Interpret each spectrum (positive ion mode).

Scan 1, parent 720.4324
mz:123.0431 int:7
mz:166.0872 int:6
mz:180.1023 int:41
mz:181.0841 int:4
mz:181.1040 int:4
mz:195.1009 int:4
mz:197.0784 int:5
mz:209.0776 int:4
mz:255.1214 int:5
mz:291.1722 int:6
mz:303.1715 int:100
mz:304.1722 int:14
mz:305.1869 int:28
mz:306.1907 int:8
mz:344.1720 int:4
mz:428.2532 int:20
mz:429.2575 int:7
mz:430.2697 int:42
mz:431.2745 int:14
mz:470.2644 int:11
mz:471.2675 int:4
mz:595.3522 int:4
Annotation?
Best ion formula, uncertain: C40H58N5O7+. Retention 5.5 min.
Peak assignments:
m/z 470.2644 C26H36N3O5+
m/z 430.2697 C24H36N3O4+
m/z 305.1869 C17H25N2O3+
m/z 303.1715 C17H23N2O3+
m/z 180.1023 C10H14NO2+
m/z 166.0872 C9H12NO2+

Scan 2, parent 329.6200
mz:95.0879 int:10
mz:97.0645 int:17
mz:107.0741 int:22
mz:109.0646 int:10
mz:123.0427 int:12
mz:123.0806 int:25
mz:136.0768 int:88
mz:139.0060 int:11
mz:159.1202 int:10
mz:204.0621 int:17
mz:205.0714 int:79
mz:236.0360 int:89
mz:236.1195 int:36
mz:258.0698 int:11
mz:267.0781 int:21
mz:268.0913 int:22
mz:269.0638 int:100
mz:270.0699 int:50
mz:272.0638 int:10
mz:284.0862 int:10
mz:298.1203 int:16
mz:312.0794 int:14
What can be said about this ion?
No confident formula. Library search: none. Retention 5.3 min.

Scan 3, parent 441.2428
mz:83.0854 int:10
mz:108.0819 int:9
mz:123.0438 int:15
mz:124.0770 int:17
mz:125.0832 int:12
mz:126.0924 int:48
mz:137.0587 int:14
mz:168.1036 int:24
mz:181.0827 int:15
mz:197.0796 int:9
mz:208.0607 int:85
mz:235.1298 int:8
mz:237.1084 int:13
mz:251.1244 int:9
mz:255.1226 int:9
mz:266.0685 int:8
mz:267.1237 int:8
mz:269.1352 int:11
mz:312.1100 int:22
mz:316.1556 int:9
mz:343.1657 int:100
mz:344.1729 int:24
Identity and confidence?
By mass alone: 126.0924 C7H12NO+, 108.0819 C7H10N+, 83.0854 C6H11+. No confident formula. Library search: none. Retention 5.3 min.

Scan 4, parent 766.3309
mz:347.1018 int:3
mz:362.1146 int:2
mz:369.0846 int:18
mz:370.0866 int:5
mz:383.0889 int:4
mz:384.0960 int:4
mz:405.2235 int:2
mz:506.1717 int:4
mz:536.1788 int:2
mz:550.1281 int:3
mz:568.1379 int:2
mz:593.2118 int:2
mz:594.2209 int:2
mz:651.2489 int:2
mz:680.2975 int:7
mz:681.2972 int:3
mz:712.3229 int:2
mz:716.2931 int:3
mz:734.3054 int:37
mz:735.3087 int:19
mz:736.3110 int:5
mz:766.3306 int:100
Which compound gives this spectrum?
[M+Na]+ of C41H49N3O10; best candidate, uncertain: COC1C=COC2(C)Oc3c(C)c(O)c4c(O)c(c5c(nc6cc(C)ccn65)c4c3C2=O)NC(=O)C(C)=CC=CC(C)C(O)C(C)C(O)C(C)C(O)C1C. Likely class: Macrolactams. Retention 5.6 min.
Chance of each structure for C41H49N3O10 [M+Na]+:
COC1C=COC2(C)Oc3c(C)c(O)c4c(O)c(c5c(nc6cc(C)ccn65)c4c3C2=O)NC(=O)C(C)=CC=CC(C)C(O)C(C)C(O)C(C)C(O)C1C (69%)
other (31%)
Peak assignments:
m/z 766.3306 C41H49N3NaO10+ precursor
m/z 735.3087 C40H46N3NaO9+•
m/z 734.3054 C40H45N3NaO9+ (CH4O lost)

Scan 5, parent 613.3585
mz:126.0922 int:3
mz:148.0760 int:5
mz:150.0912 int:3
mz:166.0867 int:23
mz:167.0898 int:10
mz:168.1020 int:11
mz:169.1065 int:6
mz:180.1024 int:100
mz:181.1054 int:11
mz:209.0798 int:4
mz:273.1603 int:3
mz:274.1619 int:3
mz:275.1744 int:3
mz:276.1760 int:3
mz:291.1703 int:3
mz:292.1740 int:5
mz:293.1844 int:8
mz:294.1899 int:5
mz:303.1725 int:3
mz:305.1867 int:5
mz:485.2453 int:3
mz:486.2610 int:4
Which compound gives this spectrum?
Ion C33H49N4O7+, likely [M+H]+ of C33H48N4O7; structure open. Likely class: Tetrapyrroles and derivatives. Retention 5.2 min.
Peak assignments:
m/z 305.1867 C17H25N2O3+
m/z 294.1899 C13H28NO6+
m/z 293.1844 C16H25N2O3+
m/z 180.1024 C10H14NO2+
m/z 168.1020 C9H14NO2+
m/z 166.0867 C9H12NO2+
m/z 148.0760 C9H10NO+

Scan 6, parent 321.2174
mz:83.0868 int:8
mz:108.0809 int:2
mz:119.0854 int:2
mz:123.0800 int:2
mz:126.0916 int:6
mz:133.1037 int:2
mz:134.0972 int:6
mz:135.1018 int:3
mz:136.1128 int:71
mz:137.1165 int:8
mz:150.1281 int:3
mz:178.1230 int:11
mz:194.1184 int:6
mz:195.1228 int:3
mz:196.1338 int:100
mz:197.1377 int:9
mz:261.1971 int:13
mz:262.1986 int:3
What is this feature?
Best ion formula, uncertain: C18H29N2O3+. Retention 5.1 min.
Peak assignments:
m/z 261.1971 C16H25N2O+ (C2H4O2 lost)
m/z 196.1338 C11H18NO2+ (C7H11NO lost)
m/z 194.1184 C11H16NO2+ (C7H13NO lost)
m/z 178.1230 C11H16NO+ (C7H13NO2 lost)
m/z 136.1128 C9H14N+ (C9H15NO3 lost)
m/z 134.0972 C9H12N+ (C9H17NO3 lost)
m/z 126.0916 C7H12NO+ (C11H17NO2 lost)

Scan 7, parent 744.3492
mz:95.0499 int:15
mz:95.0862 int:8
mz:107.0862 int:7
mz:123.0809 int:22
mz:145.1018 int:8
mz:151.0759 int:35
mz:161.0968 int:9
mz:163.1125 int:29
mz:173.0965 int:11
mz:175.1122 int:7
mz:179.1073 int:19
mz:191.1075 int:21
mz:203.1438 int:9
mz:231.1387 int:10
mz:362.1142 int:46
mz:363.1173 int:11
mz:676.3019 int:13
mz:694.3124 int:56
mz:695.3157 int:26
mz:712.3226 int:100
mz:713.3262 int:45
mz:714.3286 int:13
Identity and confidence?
[M+H]+ of C41H49N3O10, probably COC1C=COC2(C)Oc3c(C)c(O)c4c(O)c(c5c(nc6cc(C)ccn65)c4c3C2=O)NC(=O)C(C)=CC=CC(C)C(O)C(C)C(O)C(C)C(O)C1C. Retention 5.6 min.
Chance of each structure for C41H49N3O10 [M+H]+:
COC1C=COC2(C)Oc3c(C)c(O)c4c(O)c(c5c(nc6cc(C)ccn65)c4c3C2=O)NC(=O)C(C)=CC=CC(C)C(O)C(C)C(O)C(C)C(O)C1C (71%)
other (29%)
Peak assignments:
m/z 712.3226 C40H46N3O9+ (CH4O lost)
m/z 694.3124 C40H44N3O8+ (CH6O2 lost)
m/z 676.3019 C40H42N3O7+ (CH8O3 lost)
m/z 362.1142 C20H16N3O4+
m/z 231.1387 C15H19O2+
m/z 203.1438 C14H19O+
m/z 191.1075 C12H15O2+
m/z 179.1073 C11H15O2+
m/z 175.1122 C12H15O+
m/z 173.0965 C12H13O+
m/z 163.1125 C11H15O+
m/z 161.0968 C11H13O+
m/z 151.0759 C9H11O2+
m/z 145.1018 C11H13+
m/z 107.0862 C8H11+
m/z 95.0862 C7H11+
m/z 95.0499 C6H7O+

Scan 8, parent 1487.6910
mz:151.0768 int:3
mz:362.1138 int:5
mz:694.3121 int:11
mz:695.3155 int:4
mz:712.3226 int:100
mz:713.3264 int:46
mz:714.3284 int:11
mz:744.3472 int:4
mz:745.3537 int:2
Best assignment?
The ion is C82H99N6O20+. Another ion of the same compound would help confirm this. Much of the strong signal is not assigned to this ion. Retention 5.6 min.

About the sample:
Species named by the depositors: Homo sapiens
MS platform: maXis
Extract: ethanol
Method: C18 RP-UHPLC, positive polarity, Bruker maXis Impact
Data set: CIAO C18-LC-MS/MS Positive Polarity
